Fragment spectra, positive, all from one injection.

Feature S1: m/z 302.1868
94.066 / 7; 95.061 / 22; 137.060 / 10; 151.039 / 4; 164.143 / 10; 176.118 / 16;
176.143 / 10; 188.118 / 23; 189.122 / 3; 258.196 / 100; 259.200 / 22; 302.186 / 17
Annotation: Tentative formulas, best first: C17H24N3O2+ (71% of fragment height). The first would be C17H23N3O2 as [M+H]+. Under C17H24N3O2+: peaks explained: 258.196 C16H24N3+, 188.118 C11H14N3+, 176.143 C12H18N+, 176.118 C10H14N3+, 164.143 C11H18N+, 137.060 C8H9O2+, 95.061 C5H7N2+, 94.066 C6H8N+. Mass differences fit CO2 to 258.196. Retention 3.2 min.

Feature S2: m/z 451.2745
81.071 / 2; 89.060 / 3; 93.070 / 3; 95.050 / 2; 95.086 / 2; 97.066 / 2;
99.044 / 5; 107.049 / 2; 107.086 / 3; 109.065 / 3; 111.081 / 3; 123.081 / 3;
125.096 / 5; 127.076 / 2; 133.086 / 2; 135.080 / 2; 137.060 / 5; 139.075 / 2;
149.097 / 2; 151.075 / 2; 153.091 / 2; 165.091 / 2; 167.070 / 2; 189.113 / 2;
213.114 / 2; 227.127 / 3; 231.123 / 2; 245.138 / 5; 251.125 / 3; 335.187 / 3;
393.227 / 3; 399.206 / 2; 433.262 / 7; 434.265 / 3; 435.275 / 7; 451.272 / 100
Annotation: Small ions: 149.097 C10H13O+, 135.080 C9H11O+, 127.076 C7H11O2+, 125.096 C8H13O+, 123.081 C8H11O+, 111.081 C7H11O+, 109.065 C7H9O+, 107.086 C8H11+, 107.049 C7H7O+, 99.044 C5H7O2+, 97.066 C6H9O+, 95.086 C7H11+, 95.050 C6H7O+, 93.070 C7H9+, 89.060 C4H9O2+, 81.071 C6H9+. Often a marker: 89.060 (polyethylene glycol unit); isomers are possible. Retention 3.3 min.

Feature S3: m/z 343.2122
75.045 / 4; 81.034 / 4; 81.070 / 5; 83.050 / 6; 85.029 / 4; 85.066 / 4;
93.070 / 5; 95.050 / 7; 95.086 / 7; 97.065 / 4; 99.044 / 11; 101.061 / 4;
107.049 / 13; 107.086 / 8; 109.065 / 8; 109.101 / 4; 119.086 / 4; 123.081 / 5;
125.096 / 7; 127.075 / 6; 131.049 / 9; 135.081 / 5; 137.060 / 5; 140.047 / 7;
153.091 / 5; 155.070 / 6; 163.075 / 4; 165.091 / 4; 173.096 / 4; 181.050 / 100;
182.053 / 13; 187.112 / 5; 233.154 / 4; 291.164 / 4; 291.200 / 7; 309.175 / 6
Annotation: Ion formula probably C18H31O6+. This ion alone may not settle the call. Confidence 0.84. Retention 3.3 min.
Peak assignments: 233.154 C15H21O2+ loss of C3H10O4; 187.112 C13H15O+ loss of C5H16O5; 181.050 C9H9O4+ loss of C9H22O2; 173.096 C12H13O+ loss of C6H18O5; 165.091 C10H13O2+ loss of C8H18O4; 155.070 C8H11O3+ loss of C10H20O3; 153.091 C9H13O2+ loss of C9H18O4; 137.060 C8H9O2+; 135.081 C9H11O+; 131.049 C9H7O+; 127.075 C7H11O2+; 125.096 C8H13O+; 123.081 C8H11O+; 109.101 C8H13+; 109.065 C7H9O+; 107.086 C8H11+; 107.049 C7H7O+; 99.044 C5H7O2+; 97.065 C6H9O+; 95.086 C7H11+; 95.050 C6H7O+; 93.070 C7H9+; 83.050 C5H7O+; 81.070 C6H9+; 81.034 C5H5O+; 75.045 C3H7O2+

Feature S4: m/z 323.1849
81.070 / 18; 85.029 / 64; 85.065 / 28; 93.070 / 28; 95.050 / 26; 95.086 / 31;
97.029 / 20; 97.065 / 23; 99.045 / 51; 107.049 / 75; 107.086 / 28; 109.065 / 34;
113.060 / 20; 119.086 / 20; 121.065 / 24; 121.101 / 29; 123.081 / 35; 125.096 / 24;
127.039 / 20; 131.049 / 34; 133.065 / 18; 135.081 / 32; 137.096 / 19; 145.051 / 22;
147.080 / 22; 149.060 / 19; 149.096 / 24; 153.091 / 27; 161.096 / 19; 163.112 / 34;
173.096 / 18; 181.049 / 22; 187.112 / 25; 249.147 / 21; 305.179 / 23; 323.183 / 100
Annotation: Tentative formulas, best first: C18H27O5+ (100% of fragment height). Under C18H27O5+: main product ions: 187.112 C13H15O+, 181.049 C9H9O4+, 173.096 C12H13O+, 163.112 C11H15O+, 161.096 C11H13O+, 153.091 C9H13O2+, 149.096 C10H13O+, 149.060 C9H9O2+, 147.080 C10H11O+, 137.096 C9H13O+, 135.081 C9H11O+, 133.065 C9H9O+, 131.049 C9H7O+, 127.039 C6H7O3+, 125.096 C8H13O+, 123.081 C8H11O+, 121.101 C9H13+, 121.065 C8H9O+, 119.086 C9H11+, 113.060 C6H9O2+, 109.065 C7H9O+, 107.086 C8H11+, 107.049 C7H7O+, 99.045 C5H7O2+, 97.065 C6H9O+, 97.029 C5H5O2+, 95.086 C7H11+, 95.050 C6H7O+, 93.070 C7H9+, 85.065 C5H9O+, 85.029 C4H5O2+, 81.070 C6H9+. Retention 3.3 min.

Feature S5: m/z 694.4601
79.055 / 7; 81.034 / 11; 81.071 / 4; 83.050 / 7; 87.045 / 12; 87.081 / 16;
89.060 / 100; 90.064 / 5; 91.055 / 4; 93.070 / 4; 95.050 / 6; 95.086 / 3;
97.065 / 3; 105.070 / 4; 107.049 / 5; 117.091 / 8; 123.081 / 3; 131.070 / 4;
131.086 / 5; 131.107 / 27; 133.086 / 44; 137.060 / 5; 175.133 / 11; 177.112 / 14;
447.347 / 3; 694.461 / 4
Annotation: Ion formula probably C31H68NO15+. Confidence 0.54. Retention 3.3 min.
Candidates for C31H64O15 [M+NH4]+, with the chance of each: CCCOCCOCCOCCOCCOCCOCCOCCOCCOCCOCCOCCOCCOCCOCCO (26%); other (74%)
Peak assignments: 694.461 C31H68NO15+ precursor; 177.112 C8H17O4+; 175.133 C9H19O3+; 137.060 C8H9O2+; 131.107 C7H15O2+; 131.086 C10H11+; 117.091 C6H13O2+; 107.049 C7H7O+; 105.070 C8H9+; 95.050 C6H7O+; 93.070 C7H9+; 89.060 C4H9O2+; 87.081 C5H11O+; 87.045 C4H7O2+; 83.050 C5H7O+; 81.034 C5H5O+; 79.055 C6H7+

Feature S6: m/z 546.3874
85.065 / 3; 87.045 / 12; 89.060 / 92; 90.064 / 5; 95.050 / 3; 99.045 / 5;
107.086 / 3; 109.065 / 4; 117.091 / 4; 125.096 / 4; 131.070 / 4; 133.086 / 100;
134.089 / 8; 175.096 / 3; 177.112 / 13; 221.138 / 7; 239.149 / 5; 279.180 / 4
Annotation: Likely formula C25H52O11 ([M+NH4]+, ion C25H56NO11+). Class: Organooxygen compounds. A better scan would help confirm this. Confidence 0.82. Retention 3.3 min.
Candidates for C25H52O11 [M+NH4]+, with the chance of each: CC(CO)OCC(C)OCC(C)OCC(C)OCC(C)OCCOCCOCCOCCOCCO (in silico) (9%); CC(O)COC(C)COC(C)COC(C)COC(C)COCCOCCOCCOCCOCCO (in silico) (4%); other (87%)
Peak assignments: 279.180 C13H27O6+; 239.149 C10H23O6+; 221.138 C10H21O5+; 177.112 C8H17O4+; 131.070 C6H11O3+; 125.096 C8H13O+; 109.065 C7H9O+; 99.045 C5H7O2+; 89.060 C4H9O2+; 87.045 C4H7O2+

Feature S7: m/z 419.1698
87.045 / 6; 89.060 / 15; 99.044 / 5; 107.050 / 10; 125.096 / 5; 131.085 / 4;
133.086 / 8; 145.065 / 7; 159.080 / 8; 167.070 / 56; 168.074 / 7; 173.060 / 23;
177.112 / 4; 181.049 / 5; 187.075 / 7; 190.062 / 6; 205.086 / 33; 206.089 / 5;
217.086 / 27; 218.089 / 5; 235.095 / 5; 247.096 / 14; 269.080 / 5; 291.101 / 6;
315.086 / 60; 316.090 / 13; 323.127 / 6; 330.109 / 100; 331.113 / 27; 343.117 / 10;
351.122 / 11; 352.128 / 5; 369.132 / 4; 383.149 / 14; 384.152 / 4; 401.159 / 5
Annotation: Likely syringaresinol, COc1cc(C2OCC3C(c4cc(OC)c(O)c(OC)c4)OCC23)cc(OC)c1O or a close isomer (C22H26O8, [M+H]+). Confidence 0.78. Retention 3.3 min.
Candidates for C22H26O8 [M+H]+, with the chance of each: syringaresinol, COc1cc(C2OCC3C(c4cc(OC)c(O)c(OC)c4)OCC23)cc(OC)c1O (33%); other (67%)
Peak assignments: 401.159 C22H25O7+ loss of H2O; 383.149 C22H23O6+ loss of 2 H2O; 351.122 C21H19O5+ loss of CH8O3; 343.117 C19H19O6+ loss of C3H8O2; 330.109 C18H18O6+•; 315.086 C17H15O6+ loss of C5H12O2; 291.101 C19H15O3+ loss of C3H12O5; 269.080 C16H13O4+ loss of C6H14O4; 247.096 C14H15O4+ loss of C8H12O4; 217.086 C13H13O3+; 205.086 C12H13O3+; 187.075 C12H11O2+; 181.049 C9H9O4+; 177.112 C8H17O4+; 173.060 C11H9O2+; 167.070 C9H11O3+; 159.080 C11H11O+; 145.065 C10H9O+; 131.085 C10H11+; 125.096 C8H13O+; 107.050 C7H7O+; 99.044 C5H7O2+; 89.060 C4H9O2+; 87.045 C4H7O2+

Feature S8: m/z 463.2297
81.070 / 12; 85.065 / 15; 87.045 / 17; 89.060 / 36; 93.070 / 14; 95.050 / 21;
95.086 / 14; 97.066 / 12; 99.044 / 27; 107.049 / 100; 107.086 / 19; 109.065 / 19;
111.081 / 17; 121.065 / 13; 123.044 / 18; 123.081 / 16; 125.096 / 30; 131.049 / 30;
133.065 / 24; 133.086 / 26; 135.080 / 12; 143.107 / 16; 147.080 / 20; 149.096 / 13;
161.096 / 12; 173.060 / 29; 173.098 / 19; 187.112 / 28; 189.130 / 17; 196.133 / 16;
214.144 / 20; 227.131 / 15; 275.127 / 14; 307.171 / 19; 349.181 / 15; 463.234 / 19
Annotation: Tentative formulas, best first: C23H36NaO8+ (87% of fragment height); C20H35N2O10+ (87% of fragment height). Small ions: 149.096 C10H13O+, 135.080 C9H11O+, 125.096 C8H13O+, 123.081 C8H11O+, 123.044 C7H7O2+, 121.065 C8H9O+, 111.081 C7H11O+, 109.065 C7H9O+, 107.086 C8H11+, 107.049 C7H7O+, 99.044 C5H7O2+, 95.086 C7H11+, 95.050 C6H7O+, 93.070 C7H9+, 89.060 C4H9O2+, 87.045 C4H7O2+, 85.065 C5H9O+, 81.070 C6H9+. Often a marker: 89.060 (polyethylene glycol unit); isomers are possible. Retention 3.3 min.

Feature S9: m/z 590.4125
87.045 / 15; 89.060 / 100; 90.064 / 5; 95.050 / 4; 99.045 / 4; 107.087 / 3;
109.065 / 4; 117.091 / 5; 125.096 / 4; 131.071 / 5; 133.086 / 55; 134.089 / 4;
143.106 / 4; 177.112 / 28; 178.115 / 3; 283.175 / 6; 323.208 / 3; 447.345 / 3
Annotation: Likely formula C27H56O12 ([M+NH4]+, ion C27H60NO12+). Class: Organooxygen compounds. Confidence 0.74. Retention 3.3 min.
Candidates for C27H56O12 [M+NH4]+, with the chance of each: CC(CO)OCC(C)OCC(C)OCC(C)OCC(C)OCCOCCOCCOCCOCCOCCO (in silico) (13%); CCC(C)COCCOCCOCCOCCOCCOCCOCCOCCOCCOCCOCCO (7%); CCCCCOCCOCCOCCOCCOCCOCCOCCOCCOCCOCCOCCO (3%); other (77%)
Peak assignments: 283.175 C12H27O7+; 177.112 C8H17O4+; 131.071 C6H11O3+; 125.096 C8H13O+; 117.091 C6H13O2+; 99.045 C5H7O2+; 89.060 C4H9O2+; 87.045 C4H7O2+

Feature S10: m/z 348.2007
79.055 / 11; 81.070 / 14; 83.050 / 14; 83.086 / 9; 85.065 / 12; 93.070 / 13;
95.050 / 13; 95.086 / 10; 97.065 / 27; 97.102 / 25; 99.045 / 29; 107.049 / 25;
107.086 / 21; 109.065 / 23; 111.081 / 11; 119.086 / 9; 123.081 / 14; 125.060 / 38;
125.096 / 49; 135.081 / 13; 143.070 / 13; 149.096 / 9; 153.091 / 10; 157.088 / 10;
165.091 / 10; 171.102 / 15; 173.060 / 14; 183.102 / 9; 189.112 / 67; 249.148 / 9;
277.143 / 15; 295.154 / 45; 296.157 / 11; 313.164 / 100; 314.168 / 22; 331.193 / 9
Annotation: Ion formula probably C16H30NO7+. Retention 3.3 min.
Peak assignments: 313.164 C16H25O6+ loss of H2O + NH3; 295.154 C16H23O5+ loss of 2 H2O + NH3; 277.143 C16H21O4+ loss of H9NO3; 189.112 C9H17O4+ loss of C7H13NO3; 183.102 C10H15O3+ loss of C6H15NO4; 173.060 C11H9O2+ loss of C5H21NO5; 171.102 C9H15O3+ loss of C7H15NO4; 165.091 C10H13O2+ loss of C6H17NO5; 157.088 C11H11N+•; 153.091 C9H13O2+ loss of C7H17NO5; 149.096 C10H13O+ loss of C6H17NO6; 143.070 C7H11O3+; 135.081 C9H11O+; 125.096 C8H13O+; 125.060 C7H9O2+; 123.081 C8H11O+; 119.086 C9H11+; 111.081 C7H11O+; 109.065 C7H9O+; 107.086 C8H11+; 107.049 C7H7O+; 99.045 C5H7O2+; 97.102 C7H13+; 97.065 C6H9O+; 95.086 C7H11+; 95.050 C6H7O+; 93.070 C7H9+; 85.065 C5H9O+; 83.086 C6H11+; 83.050 C5H7O+; 81.070 C6H9+; 79.055 C6H7+

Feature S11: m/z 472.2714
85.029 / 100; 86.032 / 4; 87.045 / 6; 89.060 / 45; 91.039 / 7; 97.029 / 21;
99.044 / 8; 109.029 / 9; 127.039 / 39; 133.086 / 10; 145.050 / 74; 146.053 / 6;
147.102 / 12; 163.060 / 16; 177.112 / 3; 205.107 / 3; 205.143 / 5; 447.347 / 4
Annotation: Tentative formulas, best first: C24H42NO6S+ (89% of fragment height). Small ions: 127.039 C6H7O3+, 109.029 C6H5O2+, 99.044 C5H7O2+, 97.029 C5H5O2+, 91.039 C3H7O3+, 89.060 C4H9O2+, 87.045 C4H7O2+, 85.029 C4H5O2+. Often a marker: 89.060 (polyethylene glycol unit); isomers are possible. Retention 3.4 min.

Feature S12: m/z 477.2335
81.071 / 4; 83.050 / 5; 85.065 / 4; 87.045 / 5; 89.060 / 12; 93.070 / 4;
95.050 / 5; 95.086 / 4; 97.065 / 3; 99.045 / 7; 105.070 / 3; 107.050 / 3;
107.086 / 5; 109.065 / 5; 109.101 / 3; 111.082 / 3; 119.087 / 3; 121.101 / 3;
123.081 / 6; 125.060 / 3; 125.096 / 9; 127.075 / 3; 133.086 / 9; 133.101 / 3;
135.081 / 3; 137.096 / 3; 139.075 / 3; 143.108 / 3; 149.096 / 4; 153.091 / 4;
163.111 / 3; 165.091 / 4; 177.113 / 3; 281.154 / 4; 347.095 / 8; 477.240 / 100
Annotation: Tentative formulas, best first: C22H37O11+ (94% of fragment height). The first would be C22H36O11 as [M+H]+. Under C22H37O11+: peaks explained: 281.154 C19H21O2+, 177.113 C8H17O4+, 165.091 C10H13O2+, 163.111 C11H15O+, 153.091 C9H13O2+, 149.096 C10H13O+, 139.075 C8H11O2+, 137.096 C9H13O+, 135.081 C9H11O+, 127.075 C7H11O2+, 125.096 C8H13O+, 125.060 C7H9O2+, 123.081 C8H11O+, 121.101 C9H13+, 109.101 C8H13+, 109.065 C7H9O+, 107.086 C8H11+, 107.050 C7H7O+, 105.070 C8H9+, 99.045 C5H7O2+, 97.065 C6H9O+, 95.086 C7H11+, 95.050 C6H7O+, 93.070 C7H9+, 89.060 C4H9O2+, 87.045 C4H7O2+, 85.065 C5H9O+, 83.050 C5H7O+, 81.071 C6H9+. Retention 3.4 min.

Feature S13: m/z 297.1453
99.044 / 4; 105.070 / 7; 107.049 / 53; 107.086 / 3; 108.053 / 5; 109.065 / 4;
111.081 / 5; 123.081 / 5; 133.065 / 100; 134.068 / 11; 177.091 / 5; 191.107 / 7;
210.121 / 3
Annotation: Tentative formulas, best first: C12H26O6P+ (84% of fragment height); C14H21N2O5+ (97% of fragment height). The first would be C12H25O6P as [M+H]+. Under C12H26O6P+: main product ions: 191.107 C12H15O2+, 177.091 C11H13O2+, 133.065 C9H9O+, 123.081 C8H11O+, 111.081 C7H11O+, 107.049 C7H7O+, 105.070 C8H9+. Retention 3.4 min.

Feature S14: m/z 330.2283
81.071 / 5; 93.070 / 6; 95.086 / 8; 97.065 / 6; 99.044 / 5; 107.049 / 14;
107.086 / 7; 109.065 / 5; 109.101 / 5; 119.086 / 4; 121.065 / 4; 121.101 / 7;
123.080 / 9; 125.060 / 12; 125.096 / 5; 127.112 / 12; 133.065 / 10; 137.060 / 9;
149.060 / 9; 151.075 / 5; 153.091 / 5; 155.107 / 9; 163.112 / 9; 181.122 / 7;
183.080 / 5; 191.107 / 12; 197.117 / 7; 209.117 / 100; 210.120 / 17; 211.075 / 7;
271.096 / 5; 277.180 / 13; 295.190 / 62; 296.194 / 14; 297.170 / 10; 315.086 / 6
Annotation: Likely formula C17H28O5 ([M+NH4]+, ion C17H32NO5+). Some main peaks are unassigned, so the spectrum may be mixed. Retention 3.4 min.

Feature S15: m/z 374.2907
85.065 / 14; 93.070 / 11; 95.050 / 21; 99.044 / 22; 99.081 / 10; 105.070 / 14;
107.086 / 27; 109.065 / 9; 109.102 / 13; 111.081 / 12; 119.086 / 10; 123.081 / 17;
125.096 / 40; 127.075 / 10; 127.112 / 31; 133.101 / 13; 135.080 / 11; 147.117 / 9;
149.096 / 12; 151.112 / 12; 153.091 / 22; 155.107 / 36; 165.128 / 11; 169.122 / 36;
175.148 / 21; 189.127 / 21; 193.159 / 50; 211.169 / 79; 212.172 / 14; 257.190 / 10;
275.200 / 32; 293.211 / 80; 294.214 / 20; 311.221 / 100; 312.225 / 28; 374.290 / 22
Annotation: Ion formula probably C20H40NO5+. The call may need more than this one scan. Confidence 0.59. Retention 3.4 min.
Peak assignments: 374.290 C20H40NO5+ precursor; 311.221 C18H31O4+ loss of C2H9NO; 293.211 C18H29O3+ loss of C2H11NO2; 275.200 C18H27O2+ loss of C2H13NO3; 257.190 C18H25O+ loss of C2H15NO4; 211.169 C13H23O2+ loss of C7H17NO3; 193.159 C13H21O+ loss of C7H19NO4; 189.127 C13H17O+ loss of C7H23NO4; 175.148 C13H19+ loss of C7H21NO5; 169.122 C10H17O2+; 165.128 C11H17O+; 155.107 C9H15O2+; 153.091 C9H13O2+; 151.112 C10H15O+; 149.096 C10H13O+; 147.117 C11H15+; 135.080 C9H11O+; 127.112 C8H15O+; 127.075 C7H11O2+; 125.096 C8H13O+; 123.081 C8H11O+; 119.086 C9H11+; 111.081 C7H11O+; 109.102 C8H13+; 109.065 C7H9O+; 107.086 C8H11+; 105.070 C8H9+; 99.081 C6H11O+; 99.044 C5H7O2+; 95.050 C6H7O+; 93.070 C7H9+; 85.065 C5H9O+

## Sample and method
Source given for the study: environmental samples
MS platform: Q-Exactive
Preparation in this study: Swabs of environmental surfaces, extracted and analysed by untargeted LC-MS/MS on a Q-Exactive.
Setting: human habitat
Material: environmental swab
Title: MS Human Habitat Group 2
